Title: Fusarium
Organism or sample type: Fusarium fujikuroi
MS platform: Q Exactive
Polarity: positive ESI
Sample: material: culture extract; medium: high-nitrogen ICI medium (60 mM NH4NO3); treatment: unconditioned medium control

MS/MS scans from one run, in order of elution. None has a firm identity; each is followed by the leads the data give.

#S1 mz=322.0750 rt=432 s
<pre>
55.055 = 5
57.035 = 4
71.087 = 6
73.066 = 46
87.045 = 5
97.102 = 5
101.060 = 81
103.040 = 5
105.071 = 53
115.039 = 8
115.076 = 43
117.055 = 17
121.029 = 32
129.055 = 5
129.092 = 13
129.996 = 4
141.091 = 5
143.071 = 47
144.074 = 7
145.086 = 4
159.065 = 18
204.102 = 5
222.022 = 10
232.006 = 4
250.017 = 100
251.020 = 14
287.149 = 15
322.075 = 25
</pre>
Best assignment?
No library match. Ranked ion formulas (unconfirmed): C15H16NO5S+ (score 0.34, explains 89%). Low-mass fragments fit 105.071 C8H9+, 101.060 C5H9O2+, 73.066 C4H9O+.

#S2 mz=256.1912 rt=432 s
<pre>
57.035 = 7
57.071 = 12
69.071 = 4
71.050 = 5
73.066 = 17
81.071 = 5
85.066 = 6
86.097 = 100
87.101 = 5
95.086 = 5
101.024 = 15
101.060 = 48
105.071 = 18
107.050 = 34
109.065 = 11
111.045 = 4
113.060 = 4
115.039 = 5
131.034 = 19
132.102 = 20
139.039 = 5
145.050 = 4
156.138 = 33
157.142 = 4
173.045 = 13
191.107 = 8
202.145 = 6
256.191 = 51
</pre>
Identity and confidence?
Assigned ions: 101.060 C5H9O2+, 86.097 C5H12N+. C14H26NO3+; most likely C14H25NO3 as [M+H]+. No structure assigned. Likely class: Carboxylic acids and derivatives.

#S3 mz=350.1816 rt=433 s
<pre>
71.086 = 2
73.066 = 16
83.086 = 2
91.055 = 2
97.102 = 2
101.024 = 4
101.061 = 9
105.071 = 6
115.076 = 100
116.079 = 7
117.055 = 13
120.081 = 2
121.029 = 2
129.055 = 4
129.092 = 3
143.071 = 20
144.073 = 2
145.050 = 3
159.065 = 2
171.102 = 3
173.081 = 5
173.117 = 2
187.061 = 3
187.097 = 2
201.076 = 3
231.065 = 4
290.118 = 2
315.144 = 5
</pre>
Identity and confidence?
Peaks explained: 115.076 C6H11O2+, 73.066 C4H9O+. C15H28NO8+; most likely C15H24O8 as [M+NH4]+. No structure assigned.

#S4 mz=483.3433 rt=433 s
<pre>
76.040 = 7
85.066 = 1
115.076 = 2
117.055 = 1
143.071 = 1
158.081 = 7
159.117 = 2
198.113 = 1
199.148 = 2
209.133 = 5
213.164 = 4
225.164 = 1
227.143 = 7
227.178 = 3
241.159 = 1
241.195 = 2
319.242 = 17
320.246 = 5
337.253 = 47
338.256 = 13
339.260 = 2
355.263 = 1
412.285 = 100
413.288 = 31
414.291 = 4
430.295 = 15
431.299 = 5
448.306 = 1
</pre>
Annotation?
Fragments: 430.295 C26H40NO4+, 412.285 C26H38NO3+, 337.253 C24H33O+, 319.242 C24H31+, 158.081 C7H12NO3+, 76.040 C2H6NO2+. Tentatively glycocholic acid, CC(CCC(=O)NCC(=O)O)C1CCC2C3C(O)CC4CC(O)CCC4(C)C3CC(O)C12C (C26H43NO6, [M+NH4]+). Likely class: Steroids and steroid derivatives.
Chance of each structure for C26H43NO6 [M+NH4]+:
- 0.68 glycocholic acid, CC(CCC(=O)NCC(=O)O)C1CCC2C3C(O)CC4CC(O)CCC4(C)C3CC(O)C12C
- 0.04 CC(CCC(=O)NCC(=O)O)C1CCC2C3(O)CCC4CC(O)CCC4(C)C3CC(O)C12C
- 0.03 glycohyocholic acid, CC(CCC(=O)NCC(=O)O)C1CCC2C3C(O)C(O)C4CC(O)CCC4(C)C3CCC12C
- 0.25 other

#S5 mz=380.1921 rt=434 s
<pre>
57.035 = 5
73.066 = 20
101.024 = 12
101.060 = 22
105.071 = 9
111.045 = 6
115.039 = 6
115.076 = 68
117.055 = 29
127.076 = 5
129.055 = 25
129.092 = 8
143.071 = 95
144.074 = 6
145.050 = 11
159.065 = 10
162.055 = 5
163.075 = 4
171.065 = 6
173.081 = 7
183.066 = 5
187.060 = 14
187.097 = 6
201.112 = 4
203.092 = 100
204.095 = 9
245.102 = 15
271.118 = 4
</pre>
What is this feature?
Main product ions: 203.092 C9H15O5+, 129.055 C6H9O3+, 117.055 C5H9O3+, 115.076 C6H11O2+, 101.060 C5H9O2+, 73.066 C4H9O+. C16H30NO9+; most likely C16H26O9 as [M+NH4]+. No structure assigned.

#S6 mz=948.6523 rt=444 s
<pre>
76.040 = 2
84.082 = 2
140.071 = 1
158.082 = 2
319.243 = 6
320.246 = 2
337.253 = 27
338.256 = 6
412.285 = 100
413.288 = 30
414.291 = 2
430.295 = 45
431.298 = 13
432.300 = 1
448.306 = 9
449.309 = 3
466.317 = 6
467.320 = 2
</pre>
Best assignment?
Likely glycocholic acid, CC(CCC(=O)NCC(=O)O)C1CCC2C3C(O)CC4CC(O)CCC4(C)C3CC(O)C12C (C26H43NO6, [2M+NH4]+). Another ion of the same compound would help confirm this.

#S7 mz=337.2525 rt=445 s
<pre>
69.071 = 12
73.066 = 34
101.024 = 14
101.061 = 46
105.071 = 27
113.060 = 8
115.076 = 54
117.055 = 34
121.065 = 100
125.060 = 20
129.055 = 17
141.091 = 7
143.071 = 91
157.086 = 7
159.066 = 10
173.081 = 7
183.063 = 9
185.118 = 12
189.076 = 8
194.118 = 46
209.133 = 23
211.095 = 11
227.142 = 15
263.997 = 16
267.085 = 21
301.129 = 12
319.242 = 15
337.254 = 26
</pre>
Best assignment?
Best ion formula, uncertain: C24H33O+. May be an in-source fragment. Some main peaks are unassigned, so the spectrum may be mixed.

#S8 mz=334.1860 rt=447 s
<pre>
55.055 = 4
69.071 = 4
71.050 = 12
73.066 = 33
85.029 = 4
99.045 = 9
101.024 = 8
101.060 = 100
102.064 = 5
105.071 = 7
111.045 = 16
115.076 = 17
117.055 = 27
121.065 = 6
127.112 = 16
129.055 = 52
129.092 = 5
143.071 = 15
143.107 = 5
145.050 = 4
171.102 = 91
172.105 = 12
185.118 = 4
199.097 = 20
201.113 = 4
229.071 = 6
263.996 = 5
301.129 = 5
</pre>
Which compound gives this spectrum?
Best ion formula, uncertain: C15H28NO7+. A better scan would help confirm this.

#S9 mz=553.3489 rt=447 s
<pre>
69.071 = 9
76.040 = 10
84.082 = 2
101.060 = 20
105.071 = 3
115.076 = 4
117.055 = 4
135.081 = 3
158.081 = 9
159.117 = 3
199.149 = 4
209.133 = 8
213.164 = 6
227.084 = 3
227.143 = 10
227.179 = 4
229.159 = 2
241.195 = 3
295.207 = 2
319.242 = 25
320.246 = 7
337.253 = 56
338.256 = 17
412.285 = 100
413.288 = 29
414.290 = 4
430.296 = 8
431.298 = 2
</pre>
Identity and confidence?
Fragment formulas: 412.285 C26H38NO3+, 101.060 C5H9O2+. Best ion formula, uncertain: C29H49N2O8+.

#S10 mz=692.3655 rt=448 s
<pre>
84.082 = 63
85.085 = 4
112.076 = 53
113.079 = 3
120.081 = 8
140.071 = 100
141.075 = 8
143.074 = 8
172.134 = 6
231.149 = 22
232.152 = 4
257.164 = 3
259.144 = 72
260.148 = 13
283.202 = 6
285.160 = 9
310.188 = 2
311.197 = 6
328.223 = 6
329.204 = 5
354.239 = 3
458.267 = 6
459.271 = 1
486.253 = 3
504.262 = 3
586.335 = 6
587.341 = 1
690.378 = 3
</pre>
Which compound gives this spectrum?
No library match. No confident formula. Low-mass fragments fit 120.081 C8H10N+, 112.076 C6H10NO+, 84.082 C5H10N+.

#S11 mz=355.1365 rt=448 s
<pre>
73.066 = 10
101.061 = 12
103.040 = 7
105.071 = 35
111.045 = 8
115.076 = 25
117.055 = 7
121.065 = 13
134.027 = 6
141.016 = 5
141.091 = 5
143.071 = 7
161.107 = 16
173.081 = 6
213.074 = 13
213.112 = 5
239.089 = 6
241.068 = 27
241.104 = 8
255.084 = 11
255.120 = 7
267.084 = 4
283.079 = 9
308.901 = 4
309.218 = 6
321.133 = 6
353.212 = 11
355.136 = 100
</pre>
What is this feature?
Peaks explained: 241.068 C9H14NaO6+, 105.071 C8H9+. Best ion formula, uncertain: C15H24NaO8+.

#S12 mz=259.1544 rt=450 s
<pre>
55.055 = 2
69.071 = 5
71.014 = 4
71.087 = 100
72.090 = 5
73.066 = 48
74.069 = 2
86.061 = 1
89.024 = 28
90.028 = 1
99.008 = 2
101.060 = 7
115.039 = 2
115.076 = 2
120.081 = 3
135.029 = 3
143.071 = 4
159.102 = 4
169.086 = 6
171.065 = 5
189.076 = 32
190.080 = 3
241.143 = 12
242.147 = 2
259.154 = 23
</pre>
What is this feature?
Assigned ions: 189.076 C8H13O5+, 73.066 C4H9O+, 71.087 C5H11+. Best ion formula, uncertain: C13H23O5+.

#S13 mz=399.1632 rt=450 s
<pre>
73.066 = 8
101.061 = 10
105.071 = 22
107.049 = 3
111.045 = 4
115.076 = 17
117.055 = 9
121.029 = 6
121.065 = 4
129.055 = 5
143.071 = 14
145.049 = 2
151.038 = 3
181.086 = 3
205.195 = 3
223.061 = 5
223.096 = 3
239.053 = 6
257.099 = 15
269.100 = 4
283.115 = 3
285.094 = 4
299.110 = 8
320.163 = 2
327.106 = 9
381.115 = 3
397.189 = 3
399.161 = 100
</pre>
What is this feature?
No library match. No confident formula. Low-mass fragments fit 115.076 C6H11O2+, 105.071 C8H9+, 101.061 C5H9O2+.

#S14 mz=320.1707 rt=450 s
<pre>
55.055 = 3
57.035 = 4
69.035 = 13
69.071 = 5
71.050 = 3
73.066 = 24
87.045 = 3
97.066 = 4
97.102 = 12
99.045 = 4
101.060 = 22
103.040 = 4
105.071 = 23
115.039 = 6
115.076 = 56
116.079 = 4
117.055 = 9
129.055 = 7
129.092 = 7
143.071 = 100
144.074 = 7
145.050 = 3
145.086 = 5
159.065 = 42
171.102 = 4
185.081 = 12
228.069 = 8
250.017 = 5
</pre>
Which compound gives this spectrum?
Main product ions: 159.065 C7H11O4+, 115.076 C6H11O2+, 105.071 C8H9+, 101.060 C5H9O2+, 73.066 C4H9O+, 69.035 C4H5O+. Best ion formula, uncertain: C14H26NO7+.

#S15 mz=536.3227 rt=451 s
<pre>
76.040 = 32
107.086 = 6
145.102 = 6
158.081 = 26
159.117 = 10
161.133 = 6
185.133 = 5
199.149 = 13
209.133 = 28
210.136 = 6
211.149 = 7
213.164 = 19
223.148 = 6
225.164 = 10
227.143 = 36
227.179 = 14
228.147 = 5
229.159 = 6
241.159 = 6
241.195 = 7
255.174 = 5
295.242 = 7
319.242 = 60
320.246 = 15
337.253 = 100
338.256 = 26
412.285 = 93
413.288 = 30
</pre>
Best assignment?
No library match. No confident formula. Low-mass fragments fit 159.117 C12H15+, 107.086 C8H11+, 76.040 C2H6NO2+.

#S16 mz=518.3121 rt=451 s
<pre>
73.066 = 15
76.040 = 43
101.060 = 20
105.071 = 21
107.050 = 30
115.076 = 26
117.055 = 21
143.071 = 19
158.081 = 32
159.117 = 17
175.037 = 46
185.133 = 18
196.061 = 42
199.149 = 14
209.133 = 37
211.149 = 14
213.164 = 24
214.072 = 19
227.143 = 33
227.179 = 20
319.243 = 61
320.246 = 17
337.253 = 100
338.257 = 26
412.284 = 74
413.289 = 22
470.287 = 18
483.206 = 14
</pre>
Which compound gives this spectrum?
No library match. No confident formula. Low-mass fragments fit 115.076 C6H11O2+, 107.050 C7H7O+, 76.040 C2H6NO2+.

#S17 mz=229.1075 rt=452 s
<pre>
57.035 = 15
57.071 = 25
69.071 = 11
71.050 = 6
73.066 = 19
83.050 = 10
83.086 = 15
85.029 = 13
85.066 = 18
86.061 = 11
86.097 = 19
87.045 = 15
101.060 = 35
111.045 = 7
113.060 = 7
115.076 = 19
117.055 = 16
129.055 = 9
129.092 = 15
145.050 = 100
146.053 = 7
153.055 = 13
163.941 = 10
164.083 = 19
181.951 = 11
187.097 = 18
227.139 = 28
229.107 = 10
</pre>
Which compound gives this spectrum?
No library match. No confident formula. Neutral losses: C2H2O to 187.097, C6H10O4 to 83.050. Low-mass fragments fit 101.060 C5H9O2+, 86.097 C5H12N+, 57.071 C4H9+.

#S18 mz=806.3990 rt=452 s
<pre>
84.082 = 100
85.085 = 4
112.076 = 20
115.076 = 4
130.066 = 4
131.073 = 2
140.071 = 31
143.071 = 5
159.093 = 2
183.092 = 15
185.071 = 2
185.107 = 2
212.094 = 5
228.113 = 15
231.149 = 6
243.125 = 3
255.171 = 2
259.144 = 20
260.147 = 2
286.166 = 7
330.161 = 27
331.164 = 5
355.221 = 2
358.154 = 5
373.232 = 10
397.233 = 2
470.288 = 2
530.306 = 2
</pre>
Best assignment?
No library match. No confident formula. Low-mass fragments fit 112.076 C6H10NO+, 84.082 C5H10N+.

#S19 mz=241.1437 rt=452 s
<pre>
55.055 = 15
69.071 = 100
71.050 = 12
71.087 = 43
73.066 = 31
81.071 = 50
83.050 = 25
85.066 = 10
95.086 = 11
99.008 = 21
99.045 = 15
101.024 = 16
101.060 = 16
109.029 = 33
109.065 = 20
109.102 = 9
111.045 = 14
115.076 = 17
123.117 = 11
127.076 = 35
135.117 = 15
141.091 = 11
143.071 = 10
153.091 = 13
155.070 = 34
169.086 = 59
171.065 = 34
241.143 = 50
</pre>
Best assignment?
Best ion formula, uncertain: C13H21O4+. Another ion of the same compound would help confirm this.
